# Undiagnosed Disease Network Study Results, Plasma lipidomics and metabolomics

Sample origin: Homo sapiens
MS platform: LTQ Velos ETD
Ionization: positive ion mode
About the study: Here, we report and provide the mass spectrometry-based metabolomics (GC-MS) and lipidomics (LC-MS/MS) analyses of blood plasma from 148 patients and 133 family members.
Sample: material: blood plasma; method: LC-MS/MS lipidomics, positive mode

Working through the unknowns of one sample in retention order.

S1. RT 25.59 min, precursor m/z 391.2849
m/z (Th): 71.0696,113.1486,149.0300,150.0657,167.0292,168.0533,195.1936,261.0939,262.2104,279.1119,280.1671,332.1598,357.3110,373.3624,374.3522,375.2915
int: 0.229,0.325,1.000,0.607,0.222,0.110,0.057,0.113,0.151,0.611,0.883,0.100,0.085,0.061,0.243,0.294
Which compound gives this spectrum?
Tentative composition C24H39O4+. Some main peaks are unassigned, so the spectrum may be mixed.

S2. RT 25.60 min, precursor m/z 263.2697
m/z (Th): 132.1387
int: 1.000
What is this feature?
Tentative composition C14H35N2O2+. (p = 0.74).
Assigned peaks: 132.1387: C7H18NO+

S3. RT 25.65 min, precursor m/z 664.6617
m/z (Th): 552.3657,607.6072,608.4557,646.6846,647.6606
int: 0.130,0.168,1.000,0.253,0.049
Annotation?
Tentative composition C43H86NO3+. Some main peaks are unassigned, so the spectrum may be mixed.

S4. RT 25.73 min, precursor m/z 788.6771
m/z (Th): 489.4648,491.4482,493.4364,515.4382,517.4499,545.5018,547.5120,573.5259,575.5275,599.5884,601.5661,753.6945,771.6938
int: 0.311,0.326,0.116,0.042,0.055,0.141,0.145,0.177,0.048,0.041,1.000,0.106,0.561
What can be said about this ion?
Tentative composition C49H90NO6+. (p = 0.76).
Assigned peaks: 491.4482: C32H59O3+; 547.5120: C36H67O3+; 573.5259: C38H69O3+

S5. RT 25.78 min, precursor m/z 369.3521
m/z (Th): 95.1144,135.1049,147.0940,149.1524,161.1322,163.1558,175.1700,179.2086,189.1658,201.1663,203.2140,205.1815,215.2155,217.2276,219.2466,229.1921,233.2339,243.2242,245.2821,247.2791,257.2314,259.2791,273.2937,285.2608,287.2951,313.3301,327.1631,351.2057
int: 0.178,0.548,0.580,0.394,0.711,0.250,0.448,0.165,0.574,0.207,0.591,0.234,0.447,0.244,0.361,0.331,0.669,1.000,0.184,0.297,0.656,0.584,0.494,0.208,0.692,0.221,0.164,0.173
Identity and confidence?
Tentative composition C27H45+. This scan alone may not settle the call. Some main peaks are unassigned, so the spectrum may be mixed.

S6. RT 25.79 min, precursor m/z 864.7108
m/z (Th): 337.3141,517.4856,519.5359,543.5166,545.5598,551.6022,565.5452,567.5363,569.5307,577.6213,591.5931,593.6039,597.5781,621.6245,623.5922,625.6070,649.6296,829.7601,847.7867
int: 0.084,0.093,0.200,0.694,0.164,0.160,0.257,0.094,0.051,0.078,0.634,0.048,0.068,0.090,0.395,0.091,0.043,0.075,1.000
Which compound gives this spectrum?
Composition C55H94NO6+; not identified further. Likely class: Glycerolipids. This scan alone may not settle the call. (p = 0.97).
Assigned peaks: 517.4856: C31H65O5+; 543.5166: C37H67O2+; 567.5363: C36H71O4+; 569.5307: C39H69O2+; 593.6039: C43H77+; 649.6296: C46H81O+

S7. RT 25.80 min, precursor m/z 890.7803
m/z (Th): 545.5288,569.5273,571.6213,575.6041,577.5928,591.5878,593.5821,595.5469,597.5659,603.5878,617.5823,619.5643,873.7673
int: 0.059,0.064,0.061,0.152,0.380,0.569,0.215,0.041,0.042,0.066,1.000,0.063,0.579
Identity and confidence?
Tentative composition C55H104NO7+. This scan alone may not settle the call.

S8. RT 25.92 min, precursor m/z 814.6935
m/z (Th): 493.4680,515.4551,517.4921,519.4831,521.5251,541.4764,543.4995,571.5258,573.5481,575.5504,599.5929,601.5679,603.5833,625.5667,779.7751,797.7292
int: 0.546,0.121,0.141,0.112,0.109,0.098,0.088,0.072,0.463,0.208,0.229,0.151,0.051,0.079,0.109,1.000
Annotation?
Tentative composition C51H92NO6+. This scan alone may not settle the call.

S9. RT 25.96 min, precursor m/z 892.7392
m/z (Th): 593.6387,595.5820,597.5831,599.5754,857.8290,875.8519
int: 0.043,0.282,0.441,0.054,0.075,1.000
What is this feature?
Tentative composition C57H98NO6+. Some main peaks are unassigned, so the spectrum may be mixed.

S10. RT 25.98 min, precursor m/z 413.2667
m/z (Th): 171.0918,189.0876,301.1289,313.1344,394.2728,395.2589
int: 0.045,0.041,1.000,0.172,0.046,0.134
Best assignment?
Tentative composition C24H38NaO4+. Another ion of the same compound would help confirm this.

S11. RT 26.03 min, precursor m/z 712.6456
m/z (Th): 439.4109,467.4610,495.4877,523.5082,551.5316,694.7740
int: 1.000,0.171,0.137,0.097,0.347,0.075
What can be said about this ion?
Composition C43H86NO6+; not identified further. This scan alone may not settle the call.

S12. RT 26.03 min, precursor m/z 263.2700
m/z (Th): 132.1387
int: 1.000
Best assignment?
Tentative composition C14H35N2O2+. (p = 0.74).
Assigned peaks: 132.1387: C7H18NO+

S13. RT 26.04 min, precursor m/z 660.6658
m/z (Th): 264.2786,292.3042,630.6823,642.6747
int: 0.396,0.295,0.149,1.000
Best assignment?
Composition C44H86NO2+; not identified further. This scan alone may not settle the call. Some main peaks are unassigned, so the spectrum may be mixed.

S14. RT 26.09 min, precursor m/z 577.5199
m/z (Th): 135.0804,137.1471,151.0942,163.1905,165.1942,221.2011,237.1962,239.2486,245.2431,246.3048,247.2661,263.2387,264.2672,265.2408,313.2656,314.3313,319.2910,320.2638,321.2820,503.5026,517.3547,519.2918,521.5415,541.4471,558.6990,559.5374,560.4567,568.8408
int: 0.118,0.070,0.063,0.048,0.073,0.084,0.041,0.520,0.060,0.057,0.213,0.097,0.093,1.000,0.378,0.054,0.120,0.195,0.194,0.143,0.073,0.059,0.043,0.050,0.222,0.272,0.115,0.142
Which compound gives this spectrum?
Composition C37H69O4+; not identified further. This scan alone may not settle the call.

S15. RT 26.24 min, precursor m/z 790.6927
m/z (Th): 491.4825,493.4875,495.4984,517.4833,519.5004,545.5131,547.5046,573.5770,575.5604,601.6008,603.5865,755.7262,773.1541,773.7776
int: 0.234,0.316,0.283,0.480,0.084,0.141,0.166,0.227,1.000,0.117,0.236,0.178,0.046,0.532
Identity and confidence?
Tentative composition C49H92NO6+. This scan alone may not settle the call.

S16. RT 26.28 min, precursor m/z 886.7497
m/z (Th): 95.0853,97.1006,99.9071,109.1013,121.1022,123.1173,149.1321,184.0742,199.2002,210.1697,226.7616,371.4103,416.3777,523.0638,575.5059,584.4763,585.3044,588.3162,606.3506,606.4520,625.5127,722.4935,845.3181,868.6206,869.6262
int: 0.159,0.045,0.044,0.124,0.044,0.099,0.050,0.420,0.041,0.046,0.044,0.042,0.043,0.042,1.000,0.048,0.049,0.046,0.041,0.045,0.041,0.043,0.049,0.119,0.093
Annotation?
Low-mass fragments fit 149.1321 C11H17+, 123.1173 C9H15+, 109.1013 C8H13+, 95.0853 C7H11+. No confident formula. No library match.

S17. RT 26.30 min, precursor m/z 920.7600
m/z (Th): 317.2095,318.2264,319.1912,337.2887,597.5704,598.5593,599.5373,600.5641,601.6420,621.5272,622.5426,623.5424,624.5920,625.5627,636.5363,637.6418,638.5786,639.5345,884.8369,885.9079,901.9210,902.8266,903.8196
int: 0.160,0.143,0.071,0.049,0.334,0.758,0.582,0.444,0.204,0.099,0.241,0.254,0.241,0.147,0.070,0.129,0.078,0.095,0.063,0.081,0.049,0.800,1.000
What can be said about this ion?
Tentative composition C59H100NO6+. What was isolated is the M+2 isotope of that ion.

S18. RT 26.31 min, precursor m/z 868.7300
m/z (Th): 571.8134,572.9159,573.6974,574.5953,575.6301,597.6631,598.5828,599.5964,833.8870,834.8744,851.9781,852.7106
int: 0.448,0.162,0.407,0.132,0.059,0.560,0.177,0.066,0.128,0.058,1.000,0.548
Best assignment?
Tentative composition C55H96NO6+. What was isolated is the M+2 isotope of that ion.

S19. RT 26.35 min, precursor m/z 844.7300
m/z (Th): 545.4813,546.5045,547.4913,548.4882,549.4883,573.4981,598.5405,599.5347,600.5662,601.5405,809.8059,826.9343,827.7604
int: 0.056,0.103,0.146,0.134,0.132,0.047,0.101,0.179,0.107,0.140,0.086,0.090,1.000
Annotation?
Tentative composition C53H96NO6+. What was isolated is the M+2 isotope of that ion.
